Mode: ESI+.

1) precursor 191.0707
dominant (over 60%): m/z 145.0651 [C10H9O+ (CH2O2 lost)]
major (25 to 60%): m/z 164.1072, 146.0603, 133.1015, 107.0493 [C7H7O+ (C4H4O2 lost)]
minor (5 to 25%): m/z 191.0710 [C11H11O3+ (precursor)], 173.0600 [C11H9O2+ (H2O lost)], 167.9773, 163.1117, 163.0754 [C10H11O2+ (CO lost)], 161.0598 [C10H9O2+ (CH2O lost)], 149.0964, 147.1170, 147.0807 [C10H11O+ (CO2 lost)], 146.0684, 145.1015, 135.1171, 135.0808 [C9H11O+ (C2O2 lost)], 133.0652 [C9H9O+ (C2H2O2 lost)], 131.0859, 128.0195, 121.0287 [C7H5O2+ (C4H6O lost)], 119.0857 [C9H11+ (C2O3 lost)], 117.0700 [C9H9+ (C2H2O3 lost)], 95.0857, 93.0699 [C7H9+ (C4H2O3 lost)], 91.0542 [C7H7+], 67.0546 [C5H7+]
Assignment: Tentative composition C11H11O3+. Observed at 2.6 min.

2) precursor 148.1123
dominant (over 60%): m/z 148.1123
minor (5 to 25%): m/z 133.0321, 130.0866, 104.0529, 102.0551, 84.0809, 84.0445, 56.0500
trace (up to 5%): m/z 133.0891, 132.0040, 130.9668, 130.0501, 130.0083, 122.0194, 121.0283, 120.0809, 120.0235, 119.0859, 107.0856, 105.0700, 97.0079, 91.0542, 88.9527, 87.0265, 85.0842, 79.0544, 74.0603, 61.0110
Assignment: The ion is C10H14N+. Possibly formed in the source. Observed at 2.7 min.

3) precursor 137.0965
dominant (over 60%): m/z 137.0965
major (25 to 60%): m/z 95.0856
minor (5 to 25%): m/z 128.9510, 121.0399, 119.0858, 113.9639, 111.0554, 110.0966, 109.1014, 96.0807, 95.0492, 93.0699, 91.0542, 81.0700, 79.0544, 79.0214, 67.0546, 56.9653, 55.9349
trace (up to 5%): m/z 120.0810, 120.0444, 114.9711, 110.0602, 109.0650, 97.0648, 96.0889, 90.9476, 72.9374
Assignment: Precursor loses H2O to 119.0858, C2H2O to 95.0856, C3H6 to 95.0492, C2H6O to 91.0542. By mass alone: 119.0858 C9H11+, 109.1014 C8H13+, 109.0650 C7H9O+, 97.0648 C6H9O+, 96.0807 C6H10N+, 95.0856 C7H11+, 95.0492 C6H7O+, 93.0699 C7H9+, 91.0542 C7H7+, 81.0700 C6H9+, 79.0544 C6H7+, 67.0546 C5H7+. Observed at 2.7 min.

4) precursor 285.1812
dominant (over 60%): m/z 285.1809 [C14H25N2O4+ (precursor)]
major (25 to 60%): m/z 256.1782
minor (5 to 25%): m/z 267.1129, 257.1822, 238.1679 [C13H22N2O2+•], 227.1279 [C12H19O4+ (C2H6N2 lost)], 223.1078 [C11H15N2O3+ (C3H10O lost)], 195.1497 [C11H19N2O+ (C3H6O3 lost)], 195.1133 [C10H15N2O2+ (C4H10O2 lost)], 185.0926 [C8H13N2O3+], 181.1336 [C10H17N2O+], 155.0454 [C6H7N2O3+], 105.0700 [C8H9+], 86.0965 [C5H12N+], 84.0809 [C5H10N+], 84.0445 [C4H6NO+]
trace (up to 5%): m/z 268.0970, 267.1703 [C14H23N2O3+ (H2O lost)], 251.2115, 240.1341, 225.1120 [C12H17O4+ (C2H8N2 lost)], 219.1496 [C13H19N2O+ (CH6O3 lost)], 165.0911 [C10H13O2+], 126.1279 [C8H16N+], 126.0554 [C6H8NO2+], 116.0708 [C5H10NO2+], 81.0701 [C6H9+], 70.0655 [C4H8N+]
Assignment: Tentative composition C14H25N2O4+. A better scan would help confirm this. Observed at 2.7 min.

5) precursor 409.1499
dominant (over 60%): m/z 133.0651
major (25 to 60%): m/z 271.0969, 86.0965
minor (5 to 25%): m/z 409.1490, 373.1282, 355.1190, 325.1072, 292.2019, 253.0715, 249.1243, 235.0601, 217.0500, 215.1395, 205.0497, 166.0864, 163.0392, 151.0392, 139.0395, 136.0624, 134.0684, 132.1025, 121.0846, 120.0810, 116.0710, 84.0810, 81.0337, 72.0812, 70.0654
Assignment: By mass alone: 139.0395 C7H7O3+, 132.1025 C6H14NO2+, 120.0810 C8H10N+, 116.0710 C5H10NO2+, 86.0965 C5H12N+, 84.0810 C5H10N+, 81.0337 C5H5O+, 72.0812 C4H10N+, 70.0654 C4H8N+. Observed at 2.7 min.

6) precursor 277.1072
dominant (over 60%): m/z 139.0393 [C7H7O3+], 133.0651 [C9H9O+]
minor (5 to 25%): m/z 259.0965 [C15H15O4+ (H2O lost)], 140.0426, 134.0683, 124.0760, 120.0810
trace (up to 5%): m/z 277.1064 [C15H17O5+ (precursor)], 260.0997, 259.1441, 233.1286, 232.0969, 136.0761, 130.0866, 107.0493, 86.0965
Assignment: Tentatively Oc1cccc(CC(O)Cc2c(O)cc(O)cc2O)c1 (C15H16O5, [M+H]+). Likely class: Linear 1,3-diarylpropanoids. Observed at 2.8 min.
Possible structures for C15H16O5 [M+H]+ (probability): 0.66 Oc1cccc(CC(O)Cc2c(O)cc(O)cc2O)c1 | 0.08 OC1=CCC(C2Oc3cc(O)cc(O)c3CC2O)C=C1 | 0.26 other

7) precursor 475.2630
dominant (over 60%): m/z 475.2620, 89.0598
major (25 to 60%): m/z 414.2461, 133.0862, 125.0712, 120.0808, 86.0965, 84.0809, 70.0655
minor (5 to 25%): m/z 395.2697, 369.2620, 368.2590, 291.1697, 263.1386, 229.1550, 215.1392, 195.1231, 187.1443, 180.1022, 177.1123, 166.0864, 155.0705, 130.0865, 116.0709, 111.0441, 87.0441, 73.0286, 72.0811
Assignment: By mass alone: 155.0705 C8H11O3+, 133.0862 C6H13O3+, 130.0865 C6H12NO2+, 125.0712 C6H9N2O+, 120.0808 C8H10N+, 116.0709 C5H10NO2+, 111.0441 C6H7O2+, 89.0598 C4H9O2+, 87.0441 C4H7O2+, 86.0965 C5H12N+, 84.0809 C5H10N+, 73.0286 C3H5O2+, 72.0811 C4H10N+, 70.0655 C4H8N+. Observed at 2.9 min.

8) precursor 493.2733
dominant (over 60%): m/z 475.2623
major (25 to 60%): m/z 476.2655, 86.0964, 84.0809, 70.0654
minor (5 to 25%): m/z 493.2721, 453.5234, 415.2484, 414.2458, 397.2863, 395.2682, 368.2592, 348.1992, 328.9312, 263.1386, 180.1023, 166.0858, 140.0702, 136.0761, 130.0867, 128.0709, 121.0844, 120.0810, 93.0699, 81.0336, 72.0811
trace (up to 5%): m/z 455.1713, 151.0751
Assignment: Precursor loses H2O to 475.2623. By mass alone: 136.0761 C8H10NO+, 130.0867 C6H12NO2+, 128.0709 C6H10NO2+, 120.0810 C8H10N+, 93.0699 C7H9+, 86.0964 C5H12N+, 84.0809 C5H10N+, 81.0336 C5H5O+, 72.0811 C4H10N+, 70.0654 C4H8N+. Observed at 2.9 min.

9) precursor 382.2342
dominant (over 60%): m/z 182.0815 [C9H12NO3+]
major (25 to 60%): m/z 164.0706 [C9H10NO2+]
minor (5 to 25%): m/z 183.0850, 180.1021 [C10H14NO2+], 165.0740, 124.0759 [C7H10NO+], 89.0598
trace (up to 5%): m/z 214.1075, 203.0817, 194.1180 [C11H16NO2+], 191.0704, 181.1053, 166.0864, 136.0759, 133.0863, 120.0809, 116.0708, 86.0965, 84.0809, 70.0655
Assignment: Tentative composition C19H32N3O5+. A better scan would help confirm this. Observed at 3.0 min.

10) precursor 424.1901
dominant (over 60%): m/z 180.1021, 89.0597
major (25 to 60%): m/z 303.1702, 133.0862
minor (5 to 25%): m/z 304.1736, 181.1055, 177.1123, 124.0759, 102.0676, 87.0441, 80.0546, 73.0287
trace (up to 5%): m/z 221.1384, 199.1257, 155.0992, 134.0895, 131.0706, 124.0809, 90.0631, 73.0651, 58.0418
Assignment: By mass alone: 133.0862 C6H13O3+, 124.0759 C7H10NO+, 89.0597 C4H9O2+, 87.0441 C4H7O2+, 73.0287 C3H5O2+. Tentative formulas, best first: C20H30N3O5S+ (82% of fragment height). Observed at 3.0 min.

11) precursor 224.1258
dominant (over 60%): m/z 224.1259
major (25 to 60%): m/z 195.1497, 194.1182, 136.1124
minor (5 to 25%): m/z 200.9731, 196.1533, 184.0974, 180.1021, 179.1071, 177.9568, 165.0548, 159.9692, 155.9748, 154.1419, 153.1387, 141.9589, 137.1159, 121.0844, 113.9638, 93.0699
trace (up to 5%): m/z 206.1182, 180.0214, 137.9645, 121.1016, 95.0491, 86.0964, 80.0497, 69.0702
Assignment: The ion is C10H19NNaO3+. This ion alone may not settle the call. Observed at 3.1 min.

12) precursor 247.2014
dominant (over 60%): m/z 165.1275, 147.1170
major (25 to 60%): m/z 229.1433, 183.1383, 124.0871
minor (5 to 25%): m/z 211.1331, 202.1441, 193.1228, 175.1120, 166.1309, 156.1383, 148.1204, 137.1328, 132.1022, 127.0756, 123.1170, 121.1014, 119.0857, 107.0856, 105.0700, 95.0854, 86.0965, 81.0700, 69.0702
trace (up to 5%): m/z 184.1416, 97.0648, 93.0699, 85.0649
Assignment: Precursor loses C2H7N to 202.1441. By mass alone: 156.1383 C9H18NO+, 132.1022 C6H14NO2+, 123.1170 C9H15+, 95.0854 C7H11+, 86.0965 C5H12N+, 81.0700 C6H9+, 69.0702 C5H9+. Observed at 3.2 min.

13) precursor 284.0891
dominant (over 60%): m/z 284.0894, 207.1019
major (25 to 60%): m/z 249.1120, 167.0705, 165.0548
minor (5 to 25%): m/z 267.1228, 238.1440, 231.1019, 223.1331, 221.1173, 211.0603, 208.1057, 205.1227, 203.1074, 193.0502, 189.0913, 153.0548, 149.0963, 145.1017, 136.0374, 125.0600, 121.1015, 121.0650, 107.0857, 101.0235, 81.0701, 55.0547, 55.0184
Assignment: Probably not a sample metabolite as such: calcium adduct ion, CaC8H19N3O4Na+. Observed at 3.3 min.

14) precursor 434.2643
dominant (over 60%): m/z 434.2656 [C23H36N3O5+ (precursor)], 180.1022 [C10H14NO2+]
major (25 to 60%): m/z 309.1812 [C16H25N2O4+], 303.1701 [C17H23N2O3+], 291.1697 [C16H23N2O3+], 86.0965 [C5H12N+]
minor (5 to 25%): m/z 321.1817 [C17H25N2O4+], 309.1448 [C15H21N2O5+], 292.1736, 291.1961 [C18H27O3+], 263.1753 [C15H23N2O2+], 243.0658, 194.1061 [C10H14N2O2+•], 182.0822 [C9H12NO3+], 181.1061, 175.0393 [C10H7O3+], 168.1018 [C9H14NO2+], 162.0914 [C10H12NO+], 150.0918 [C9H12NO+], 126.0919 [C7H12NO+], 124.0763 [C7H10NO+], 120.0812 [C8H10N+], 116.0710 [C5H10NO2+], 108.0810 [C7H10N+], 84.0810 [C5H10N+], 83.0858 [C6H11+], 81.0701 [C6H9+], 81.0336 [C5H5O+]
Assignment: Tentative composition C23H36N3O5+. A better scan would help confirm this. Observed at 3.3 min.

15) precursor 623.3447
dominant (over 60%): m/z 466.2339 [C26H32N3O5+], 180.1022 [C10H14NO2+]
major (25 to 60%): m/z 467.2392, 343.1656 [C19H23N2O4+]
minor (5 to 25%): m/z 592.3196, 591.3182 [C33H43N4O6+ (CH4O lost)], 468.2477, 438.2040, 394.2127 [C23H28N3O3+], 377.1710 [C19H25N2O6+], 345.1775, 344.1715 [C16H26NO7+], 335.1983, 305.1872 [C17H25N2O3+], 303.1701 [C17H23N2O3+], 301.1552 [C17H21N2O3+], 299.1387 [C17H19N2O3+], 285.1601 [C17H21N2O2+], 271.1077 [C15H15N2O3+], 257.1288 [C15H17N2O2+], 255.1126 [C15H15N2O2+], 181.1050, 181.0975 [C9H13N2O2+], 159.0919 [C10H11N2+], 138.0916 [C8H12NO+], 86.0966 [C5H12N+], 84.0807 [C5H10N+], 70.0655 [C4H8N+]
Assignment: Tentative composition C34H47N4O7+. Observed at 3.3 min.

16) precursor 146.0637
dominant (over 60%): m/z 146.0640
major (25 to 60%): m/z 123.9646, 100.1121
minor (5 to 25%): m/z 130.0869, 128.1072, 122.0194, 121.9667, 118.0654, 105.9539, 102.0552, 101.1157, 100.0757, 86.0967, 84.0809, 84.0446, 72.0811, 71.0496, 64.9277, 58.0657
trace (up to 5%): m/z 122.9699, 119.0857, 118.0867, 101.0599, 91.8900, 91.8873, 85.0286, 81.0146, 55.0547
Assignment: Tentative composition C6H12NOS+. This spectrum alone may not be enough to confirm it. Observed at 3.3 min.

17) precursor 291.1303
dominant (over 60%): m/z 291.1298 [C10H19N4O6+ (precursor)], 166.0864 [C9H12NO2+]
minor (5 to 25%): m/z 168.1021 [C9H14NO2+], 167.0898
trace (up to 5%): m/z 221.1536, 178.0865, 121.1014, 108.0808, 95.0855, 93.0698, 86.0964, 81.0700
Assignment: Tentative composition C10H19N4O6+. This spectrum alone may not be enough to confirm it. Observed at 3.4 min.
Possible structures for C10H18N4O6 [M+H]+ (probability): 0.53 Argininosuccinic acid, N=C(NCCCC(N)C(=O)O)NC(CC(=O)O)C(=O)O | 0.47 other

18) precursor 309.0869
dominant (over 60%): m/z 309.0869 [C17H13N2O4+ (precursor)], 263.0815 [C16H11N2O2+ (CH2O2 lost)]
major (25 to 60%): m/z 281.0921 [C16H13N2O3+ (CO lost)]
minor (5 to 25%): m/z 282.0951, 264.0848, 246.1850, 245.1030, 183.1102, 182.1078, 181.1055, 156.0768, 156.0114, 108.0445 [C6H6NO+]
trace (up to 5%): m/z 291.1946, 290.2114, 250.0893, 218.0228, 206.0840, 133.1014, 123.0804, 121.1013, 119.0857, 109.1013, 101.0596, 95.0854, 84.0808, 83.0856, 81.0699
Assignment: [M+H]+ of C17H12N2O4, probably Flazin, O=C(O)c1cc2c([nH]c3ccccc32)c(-c2ccc(CO)o2)n1. Observed at 3.5 min.
Possible structures for C17H12N2O4 [M+H]+ (probability): 0.76 Flazin, O=C(O)c1cc2c([nH]c3ccccc32)c(-c2ccc(CO)o2)n1 | 0.24 other

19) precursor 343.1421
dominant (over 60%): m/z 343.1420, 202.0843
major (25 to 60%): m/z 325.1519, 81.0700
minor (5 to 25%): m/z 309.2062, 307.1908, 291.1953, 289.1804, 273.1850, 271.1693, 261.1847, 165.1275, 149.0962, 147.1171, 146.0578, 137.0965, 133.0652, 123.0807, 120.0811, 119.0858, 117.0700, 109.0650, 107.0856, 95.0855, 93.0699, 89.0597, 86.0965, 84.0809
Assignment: By mass alone: 165.1275 C11H17O+, 149.0962 C10H13O+, 147.1171 C11H15+, 137.0965 C9H13O+, 123.0807 C8H11O+, 120.0811 C8H10N+, 119.0858 C9H11+, 117.0700 C9H9+, 109.0650 C7H9O+, 107.0856 C8H11+, 95.0855 C7H11+, 93.0699 C7H9+, 89.0597 C4H9O2+, 86.0965 C5H12N+, 84.0809 C5H10N+, 81.0700 C6H9+. Observed at 3.5 min.

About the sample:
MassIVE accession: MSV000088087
